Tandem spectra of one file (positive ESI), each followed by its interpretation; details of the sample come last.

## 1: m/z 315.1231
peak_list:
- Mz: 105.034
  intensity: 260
  ion: "C7H5O+ benzoyl"
- Mz: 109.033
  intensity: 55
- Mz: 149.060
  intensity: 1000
  ion: "C9H9O2+ (piece *CCOC(=O)c1ccccc1)"
- Mz: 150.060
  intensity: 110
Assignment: Likely Diethylene glycol dibenzoate, O=C(OCCOCCOC(=O)c1ccccc1)c1ccccc1 (C18H18O5, [M+H]+). (p = 0.84). RT 0.8 min.
Possible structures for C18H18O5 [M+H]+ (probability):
Diethylene glycol dibenzoate, O=C(OCCOCCOC(=O)c1ccccc1)c1ccccc1 (84%)
something else (16%)

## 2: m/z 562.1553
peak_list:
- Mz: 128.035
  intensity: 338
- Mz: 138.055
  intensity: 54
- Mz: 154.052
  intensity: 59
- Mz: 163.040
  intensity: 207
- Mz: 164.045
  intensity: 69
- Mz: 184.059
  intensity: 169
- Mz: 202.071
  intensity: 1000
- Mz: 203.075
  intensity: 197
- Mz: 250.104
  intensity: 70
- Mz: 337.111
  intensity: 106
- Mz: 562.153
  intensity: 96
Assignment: By mass alone: 138.055 C7H8NO2+, 128.035 C5H6NO3+. Formula: undetermined. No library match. RT 3.1 min.

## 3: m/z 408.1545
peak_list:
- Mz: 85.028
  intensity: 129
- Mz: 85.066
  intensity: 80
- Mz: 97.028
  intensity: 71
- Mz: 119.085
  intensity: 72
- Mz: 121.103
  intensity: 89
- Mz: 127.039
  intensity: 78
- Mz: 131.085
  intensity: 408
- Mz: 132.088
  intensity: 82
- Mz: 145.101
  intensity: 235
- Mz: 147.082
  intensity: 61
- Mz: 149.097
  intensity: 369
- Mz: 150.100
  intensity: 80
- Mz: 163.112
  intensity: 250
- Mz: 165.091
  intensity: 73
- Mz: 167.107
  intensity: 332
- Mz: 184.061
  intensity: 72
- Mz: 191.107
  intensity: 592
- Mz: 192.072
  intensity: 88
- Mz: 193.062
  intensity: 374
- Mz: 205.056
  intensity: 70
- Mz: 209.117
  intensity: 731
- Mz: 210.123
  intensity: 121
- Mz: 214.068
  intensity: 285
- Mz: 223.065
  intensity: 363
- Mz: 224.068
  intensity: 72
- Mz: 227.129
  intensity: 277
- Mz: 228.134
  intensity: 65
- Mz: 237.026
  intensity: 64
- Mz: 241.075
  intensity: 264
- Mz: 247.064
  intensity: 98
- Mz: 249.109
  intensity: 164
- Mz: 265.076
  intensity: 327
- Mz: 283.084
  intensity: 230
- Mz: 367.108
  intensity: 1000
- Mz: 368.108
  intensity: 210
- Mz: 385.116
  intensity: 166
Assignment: By mass alone: 167.107 C10H15O2+, 165.091 C10H13O2+, 163.112 C11H15O+, 145.101 C11H13+, 127.039 C6H7O3+, 97.028 C5H5O2+. Formula: undetermined. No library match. RT 3.2 min.

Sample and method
Source given for the study: food metagenome
Acquired on: maXis
Material: food
Extract: ethanol-water
Method: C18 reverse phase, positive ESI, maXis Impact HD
Data set: GFOP - Food - Plate1-26;28
Tags: Food, Global FoodOmics, GFOP, Beverage
